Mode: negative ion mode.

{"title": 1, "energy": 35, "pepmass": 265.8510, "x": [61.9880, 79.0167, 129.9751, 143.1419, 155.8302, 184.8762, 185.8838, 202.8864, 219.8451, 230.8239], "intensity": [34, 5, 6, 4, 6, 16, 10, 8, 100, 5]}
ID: Reads as inorganic or metal-containing ion. RT 3.6 min.

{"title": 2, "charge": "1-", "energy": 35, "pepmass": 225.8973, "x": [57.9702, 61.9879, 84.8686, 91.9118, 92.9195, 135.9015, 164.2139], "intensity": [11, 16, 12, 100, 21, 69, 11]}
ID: Reads as inorganic or metal-containing ion. RT 3.6 min.

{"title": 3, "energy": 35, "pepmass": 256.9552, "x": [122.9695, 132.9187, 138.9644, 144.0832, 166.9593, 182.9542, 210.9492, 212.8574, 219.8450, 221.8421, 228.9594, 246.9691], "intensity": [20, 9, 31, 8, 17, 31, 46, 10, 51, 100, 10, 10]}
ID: Reads as inorganic or metal-containing ion. RT 3.6 min.

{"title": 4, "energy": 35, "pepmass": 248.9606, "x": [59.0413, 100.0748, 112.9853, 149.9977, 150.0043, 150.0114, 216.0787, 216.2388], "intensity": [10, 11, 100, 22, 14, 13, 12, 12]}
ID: Reads as inorganic or metal-containing ion. RT 3.6 min.

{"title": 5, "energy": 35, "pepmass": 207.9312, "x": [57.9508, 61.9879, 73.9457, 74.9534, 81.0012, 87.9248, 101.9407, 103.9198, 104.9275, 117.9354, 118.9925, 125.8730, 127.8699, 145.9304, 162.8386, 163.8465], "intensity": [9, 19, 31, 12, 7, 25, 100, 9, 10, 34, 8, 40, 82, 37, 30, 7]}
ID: Reads as inorganic or metal-containing ion. RT 3.6 min.

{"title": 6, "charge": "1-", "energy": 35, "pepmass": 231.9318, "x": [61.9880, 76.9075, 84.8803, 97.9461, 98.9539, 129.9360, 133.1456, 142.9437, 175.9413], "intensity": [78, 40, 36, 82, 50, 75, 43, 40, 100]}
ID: Reads as inorganic or metal-containing ion. RT 3.6 min.

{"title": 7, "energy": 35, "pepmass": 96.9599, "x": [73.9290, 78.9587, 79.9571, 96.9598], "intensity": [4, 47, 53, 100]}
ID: Reads as inorganic or metal-containing ion. A better scan would help confirm this. RT 3.6 min.

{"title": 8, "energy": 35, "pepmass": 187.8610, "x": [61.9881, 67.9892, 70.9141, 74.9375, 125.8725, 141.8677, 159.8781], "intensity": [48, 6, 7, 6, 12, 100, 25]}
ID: Reads as inorganic or metal-containing ion. A better scan would help confirm this. RT 3.6 min.

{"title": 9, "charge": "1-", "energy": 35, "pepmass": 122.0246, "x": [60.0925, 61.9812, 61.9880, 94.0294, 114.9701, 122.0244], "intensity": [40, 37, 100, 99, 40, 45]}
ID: Best ion formula, uncertain: C6H4NO2-. A better scan would help confirm this. Some main peaks are unassigned, so the spectrum may be mixed. RT 3.6 min.

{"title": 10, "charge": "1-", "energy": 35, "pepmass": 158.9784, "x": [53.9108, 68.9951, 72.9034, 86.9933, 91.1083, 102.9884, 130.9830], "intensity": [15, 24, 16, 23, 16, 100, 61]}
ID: Likely magnesium adduct ion: MgC3H3O6-. RT 3.6 min.

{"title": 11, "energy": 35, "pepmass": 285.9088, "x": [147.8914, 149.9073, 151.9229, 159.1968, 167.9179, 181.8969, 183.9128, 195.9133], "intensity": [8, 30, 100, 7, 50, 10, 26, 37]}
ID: Reads as inorganic or metal-containing ion. RT 3.6 min.

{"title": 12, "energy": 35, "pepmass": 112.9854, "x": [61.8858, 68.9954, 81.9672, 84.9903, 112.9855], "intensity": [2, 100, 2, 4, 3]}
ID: [M-H]- of C2HF3O2; best candidate, uncertain: Trifluoroacetic acid, O=C(O)C(F)(F)F. RT 3.7 min.
Chance of each structure for C2HF3O2 [M-H]-: Trifluoroacetic acid, O=C(O)C(F)(F)F, p=51%; something else, p=49%
Peaks: 68.9954 = CF3- (loss of CO2); 84.9903 = CF3O- (loss of CO); 112.9855 = C2F3O2- precursor

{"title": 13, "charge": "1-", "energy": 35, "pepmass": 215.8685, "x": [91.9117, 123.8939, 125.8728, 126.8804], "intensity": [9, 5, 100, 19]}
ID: Reads as inorganic or metal-containing ion. RT 3.7 min.

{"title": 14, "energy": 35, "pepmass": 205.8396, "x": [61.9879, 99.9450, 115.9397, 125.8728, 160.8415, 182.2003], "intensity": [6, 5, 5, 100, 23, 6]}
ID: Reads as inorganic or metal-containing ion. A better scan would help confirm this. RT 3.7 min.

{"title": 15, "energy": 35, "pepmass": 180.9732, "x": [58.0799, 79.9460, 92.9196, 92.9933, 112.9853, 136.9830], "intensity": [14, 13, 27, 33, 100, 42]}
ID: Likely Trifluoroacetic acid, O=C(O)C(F)(F)F (C2HF3O2, [M-H+HCOONa]-). This ion alone may not settle the call. RT 3.7 min.
Peaks: 112.9853 = C2F3O2- (loss of CHNaO2); 136.9830 = C2HF3NaO2- (loss of CO2)

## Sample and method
Organism or sample type: Vibrio cholerae
Mass spectrometer: Thermo Fusion Orbitrap
Study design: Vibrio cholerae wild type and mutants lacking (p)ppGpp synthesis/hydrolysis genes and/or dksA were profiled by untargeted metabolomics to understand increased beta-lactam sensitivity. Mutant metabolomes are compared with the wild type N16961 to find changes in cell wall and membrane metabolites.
Sample: strain: N16961 background; method: rp neg; material: bacterial cells; factor: mutanat; sample source: Bacterial origin
Project: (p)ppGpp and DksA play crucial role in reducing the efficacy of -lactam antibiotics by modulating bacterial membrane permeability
